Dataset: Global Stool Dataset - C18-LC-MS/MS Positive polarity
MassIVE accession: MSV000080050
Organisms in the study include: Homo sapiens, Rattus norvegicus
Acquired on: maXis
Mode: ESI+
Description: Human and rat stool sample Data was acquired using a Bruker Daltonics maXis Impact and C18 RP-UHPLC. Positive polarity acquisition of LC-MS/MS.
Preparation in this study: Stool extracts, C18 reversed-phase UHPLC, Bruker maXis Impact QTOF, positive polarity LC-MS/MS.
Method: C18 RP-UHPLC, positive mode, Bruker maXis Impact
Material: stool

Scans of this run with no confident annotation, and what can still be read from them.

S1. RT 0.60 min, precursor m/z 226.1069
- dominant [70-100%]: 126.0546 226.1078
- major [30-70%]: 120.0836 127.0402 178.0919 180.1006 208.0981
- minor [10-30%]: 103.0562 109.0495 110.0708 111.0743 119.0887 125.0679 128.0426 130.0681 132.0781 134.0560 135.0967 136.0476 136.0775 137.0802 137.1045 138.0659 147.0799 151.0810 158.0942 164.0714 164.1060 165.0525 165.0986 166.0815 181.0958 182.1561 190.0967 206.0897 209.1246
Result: Best ion formula, uncertain: C11H16NO4+.

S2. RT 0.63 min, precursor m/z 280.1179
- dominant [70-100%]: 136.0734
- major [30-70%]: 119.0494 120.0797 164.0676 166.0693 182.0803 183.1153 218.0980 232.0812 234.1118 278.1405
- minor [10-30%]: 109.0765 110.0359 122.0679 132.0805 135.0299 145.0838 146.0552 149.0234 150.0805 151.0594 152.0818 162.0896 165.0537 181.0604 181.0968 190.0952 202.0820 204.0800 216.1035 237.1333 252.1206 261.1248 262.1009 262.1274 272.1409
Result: Likely formula C14H17NO5 ([M+H]+, ion C14H18NO5+).
Assigned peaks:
- 252.1206 = C13H18NO4+
- 234.1118 = C13H16NO3+
- 182.0803 = C9H12NO3+
- 166.0693 = C5H12NO5+
- 165.0537 = C9H9O3+
- 162.0896 = C10H12NO+
- 151.0594 = C5H11O5+
- 149.0234 = C8H5O3+
- 132.0805 = C9H10N+
- 120.0797 = C8H10N+
- 119.0494 = C8H7O+

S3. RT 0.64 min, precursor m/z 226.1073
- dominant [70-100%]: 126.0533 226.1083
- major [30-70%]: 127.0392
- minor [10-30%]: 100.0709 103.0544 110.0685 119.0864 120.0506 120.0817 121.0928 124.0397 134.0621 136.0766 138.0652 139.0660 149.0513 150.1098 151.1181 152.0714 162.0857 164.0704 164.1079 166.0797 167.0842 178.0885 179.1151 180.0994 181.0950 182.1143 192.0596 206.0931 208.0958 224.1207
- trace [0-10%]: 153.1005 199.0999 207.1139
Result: Best ion formula, uncertain: C11H16NO4+. This scan alone may not settle the call.

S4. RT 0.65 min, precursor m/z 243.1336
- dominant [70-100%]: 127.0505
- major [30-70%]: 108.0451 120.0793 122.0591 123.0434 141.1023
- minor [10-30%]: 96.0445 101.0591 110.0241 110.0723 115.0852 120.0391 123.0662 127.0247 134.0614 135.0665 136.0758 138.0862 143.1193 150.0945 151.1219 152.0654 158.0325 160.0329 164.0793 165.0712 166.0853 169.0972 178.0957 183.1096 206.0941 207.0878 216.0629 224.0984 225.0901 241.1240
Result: Best ion formula, uncertain: C11H19N2O4+.
Assigned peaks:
- 169.0972 = C8H13N2O2+
- 166.0853 = C9H12NO2+
- 151.1219 = C9H15N2+
- 141.1023 = C7H13N2O+
- 136.0758 = C8H10NO+
- 127.0505 = C5H7N2O2+
- 123.0434 = C7H7O2+
- 122.0591 = C7H8NO+
- 120.0793 = C8H10N+
- 115.0852 = C5H11N2O+
- 110.0241 = C5H4NO2+
- 108.0451 = C6H6NO+
- 101.0591 = C5H9O2+
- 96.0445 = C5H6NO+

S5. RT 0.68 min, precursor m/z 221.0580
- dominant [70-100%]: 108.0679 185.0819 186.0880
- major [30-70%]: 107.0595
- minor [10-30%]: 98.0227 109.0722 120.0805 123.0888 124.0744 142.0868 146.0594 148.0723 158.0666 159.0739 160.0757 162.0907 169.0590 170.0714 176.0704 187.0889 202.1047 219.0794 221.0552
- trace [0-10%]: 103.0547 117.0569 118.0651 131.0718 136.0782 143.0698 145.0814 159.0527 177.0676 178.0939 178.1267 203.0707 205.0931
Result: Likely formula C10H9ClN4 ([M+H]+, ion C10H10ClN4+). This scan alone may not settle the call.
Assigned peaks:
- 185.0819 = C10H9N4+
- 170.0714 = C10H8N3+
- 120.0805 = C8H10N+
- 118.0651 = C8H8N+
- 107.0595 = C6H7N2+
- 103.0547 = C8H7+

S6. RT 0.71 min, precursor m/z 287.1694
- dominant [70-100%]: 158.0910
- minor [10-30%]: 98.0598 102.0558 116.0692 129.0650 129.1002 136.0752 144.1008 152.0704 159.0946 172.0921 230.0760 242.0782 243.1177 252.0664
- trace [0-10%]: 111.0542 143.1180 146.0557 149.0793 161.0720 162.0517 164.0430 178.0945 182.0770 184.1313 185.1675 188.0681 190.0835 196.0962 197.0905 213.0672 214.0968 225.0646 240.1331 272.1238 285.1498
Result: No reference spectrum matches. Formula: undetermined. Fragments with one fitting formula: 143.1180 C7H15N2O+, 116.0692 C5H10NO2+, 102.0558 C4H8NO2+.

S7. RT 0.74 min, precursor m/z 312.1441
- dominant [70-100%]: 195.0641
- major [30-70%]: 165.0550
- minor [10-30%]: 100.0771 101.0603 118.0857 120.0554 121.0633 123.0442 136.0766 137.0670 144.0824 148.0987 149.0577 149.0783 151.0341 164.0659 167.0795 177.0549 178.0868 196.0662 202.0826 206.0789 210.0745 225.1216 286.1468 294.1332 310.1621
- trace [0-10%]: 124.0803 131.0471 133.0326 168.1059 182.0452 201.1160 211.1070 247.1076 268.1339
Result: Likely formula C15H21NO6 ([M+H]+, ion C15H22NO6+).
Assigned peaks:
- 294.1332 = C15H20NO5+
- 210.0745 = C10H12NO4+
- 206.0789 = C11H12NO3+
- 195.0641 = C10H11O4+
- 182.0452 = C8H8NO4+
- 178.0868 = C10H12NO2+
- 177.0549 = C10H9O3+
- 165.0550 = C9H9O3+
- 123.0442 = C7H7O2+
- 121.0633 = C8H9O+
- 118.0857 = C5H12NO2+
- 101.0603 = C5H9O2+
Candidates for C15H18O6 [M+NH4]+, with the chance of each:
- 6,7-(E)-Phomopsolide A, CC=C(C)C(=O)OC1C=CC(=O)OC1C=CC(=O)C(C)O 10%
- other 90%

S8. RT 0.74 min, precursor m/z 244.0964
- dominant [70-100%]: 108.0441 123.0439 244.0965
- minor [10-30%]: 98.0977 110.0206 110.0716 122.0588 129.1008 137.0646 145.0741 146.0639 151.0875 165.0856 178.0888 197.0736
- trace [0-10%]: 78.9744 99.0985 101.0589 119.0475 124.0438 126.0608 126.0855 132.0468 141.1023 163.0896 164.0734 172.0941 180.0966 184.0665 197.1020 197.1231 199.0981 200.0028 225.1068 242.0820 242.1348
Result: Best ion formula, uncertain: C14H14NO3+.
Assigned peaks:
- 244.0965 = C14H14NO3+ precursor
- 123.0439 = C7H7O2+
- 122.0588 = C7H8NO+
- 119.0475 = C8H7O+
- 108.0441 = C6H6NO+
- 101.0589 = C5H9O2+

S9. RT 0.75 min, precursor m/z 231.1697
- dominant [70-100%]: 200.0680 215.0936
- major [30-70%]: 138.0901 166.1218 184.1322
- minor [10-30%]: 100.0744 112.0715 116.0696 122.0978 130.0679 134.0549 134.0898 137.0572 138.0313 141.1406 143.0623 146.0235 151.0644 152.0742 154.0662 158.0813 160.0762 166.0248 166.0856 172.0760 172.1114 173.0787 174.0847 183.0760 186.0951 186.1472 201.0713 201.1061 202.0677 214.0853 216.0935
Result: Best ion formula, uncertain: C11H23N2O3+. This scan alone may not settle the call. Some main peaks are unassigned, so the spectrum may be mixed.

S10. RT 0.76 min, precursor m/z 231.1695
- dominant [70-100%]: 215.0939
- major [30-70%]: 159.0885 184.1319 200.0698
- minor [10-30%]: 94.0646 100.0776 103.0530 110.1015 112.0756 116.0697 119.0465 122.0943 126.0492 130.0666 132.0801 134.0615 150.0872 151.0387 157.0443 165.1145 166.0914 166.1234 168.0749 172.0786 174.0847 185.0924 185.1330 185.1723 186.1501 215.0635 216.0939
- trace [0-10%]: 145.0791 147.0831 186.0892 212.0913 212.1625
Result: Best ion formula, uncertain: C11H23N2O3+. This scan alone may not settle the call. Some main peaks are unassigned, so the spectrum may be mixed.

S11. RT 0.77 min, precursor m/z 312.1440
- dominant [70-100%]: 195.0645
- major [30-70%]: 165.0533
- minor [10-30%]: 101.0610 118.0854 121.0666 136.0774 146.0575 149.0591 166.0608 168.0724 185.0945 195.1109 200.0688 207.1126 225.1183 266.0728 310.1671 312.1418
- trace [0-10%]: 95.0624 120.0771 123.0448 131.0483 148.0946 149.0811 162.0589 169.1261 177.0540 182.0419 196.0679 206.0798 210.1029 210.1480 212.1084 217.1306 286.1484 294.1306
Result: Likely formula C15H21NO6 ([M+H]+, ion C15H22NO6+).
Assigned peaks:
- 312.1418 = C15H22NO6+ precursor
- 294.1306 = C15H20NO5+
- 210.1480 = C12H20NO2+
- 206.0798 = C11H12NO3+
- 200.0688 = C12H10NO2+
- 195.0645 = C10H11O4+
- 185.0945 = C13H13O+
- 177.0540 = C10H9O3+
- 165.0533 = C9H9O3+
- 149.0811 = C6H13O4+
- 149.0591 = C9H9O2+
- 131.0483 = C9H7O+
- 123.0448 = C7H7O2+
- 118.0854 = C5H12NO2+
Candidates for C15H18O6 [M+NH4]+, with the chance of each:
- 6,7-(E)-Phomopsolide A, CC=C(C)C(=O)OC1C=CC(=O)OC1C=CC(=O)C(C)O 14%
- other 86%

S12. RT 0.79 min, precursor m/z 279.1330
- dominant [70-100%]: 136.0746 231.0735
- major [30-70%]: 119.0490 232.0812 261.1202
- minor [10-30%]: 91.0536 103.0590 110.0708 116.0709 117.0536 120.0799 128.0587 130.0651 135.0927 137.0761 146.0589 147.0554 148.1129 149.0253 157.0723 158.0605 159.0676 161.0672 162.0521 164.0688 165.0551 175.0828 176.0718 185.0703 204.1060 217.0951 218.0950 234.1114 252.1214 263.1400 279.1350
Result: Likely formula C14H18N2O4 ([M+H]+, ion C14H19N2O4+). Likely class: Carboxylic acids and derivatives. This scan alone may not settle the call.
Assigned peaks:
- 279.1350 = C14H19N2O4+ precursor
- 261.1202 = C14H17N2O3+
- 252.1214 = C13H18NO4+
- 234.1114 = C13H16NO3+
- 217.0951 = C12H13N2O2+
- 185.0703 = C11H9N2O+
- 165.0551 = C9H9O3+
- 164.0688 = C9H10NO2+
- 158.0605 = C10H8NO+
- 147.0554 = C8H7N2O+
- 146.0589 = C9H8NO+
- 136.0746 = C8H10NO+
- 130.0651 = C9H8N+
- 120.0799 = C8H10N+
- 119.0490 = C8H7O+
- 117.0536 = C5H9O3+
- 116.0709 = C5H10NO2+
- 91.0536 = C7H7+

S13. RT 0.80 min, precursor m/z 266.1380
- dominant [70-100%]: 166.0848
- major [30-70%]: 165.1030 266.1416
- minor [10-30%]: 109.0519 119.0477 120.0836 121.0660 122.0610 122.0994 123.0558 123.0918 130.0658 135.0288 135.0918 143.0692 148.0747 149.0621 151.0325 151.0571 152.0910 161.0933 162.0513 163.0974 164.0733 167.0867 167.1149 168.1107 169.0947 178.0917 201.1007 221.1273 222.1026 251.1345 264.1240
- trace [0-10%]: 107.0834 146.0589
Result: Composition C14H20NO4+; not identified further.

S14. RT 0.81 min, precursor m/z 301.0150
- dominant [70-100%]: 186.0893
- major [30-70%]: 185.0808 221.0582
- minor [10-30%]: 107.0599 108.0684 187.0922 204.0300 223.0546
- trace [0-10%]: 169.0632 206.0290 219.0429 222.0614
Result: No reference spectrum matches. Formula candidates: C10H10ClN4O3S+, score 0.17. Neutral losses: SO3 to 221.0582.

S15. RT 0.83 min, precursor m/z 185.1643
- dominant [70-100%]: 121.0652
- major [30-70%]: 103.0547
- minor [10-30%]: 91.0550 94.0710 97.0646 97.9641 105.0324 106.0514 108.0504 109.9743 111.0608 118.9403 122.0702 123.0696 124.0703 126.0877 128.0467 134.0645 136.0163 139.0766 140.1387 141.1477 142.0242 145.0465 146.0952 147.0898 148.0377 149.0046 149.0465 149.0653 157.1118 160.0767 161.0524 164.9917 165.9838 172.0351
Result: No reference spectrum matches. Formula: undetermined.
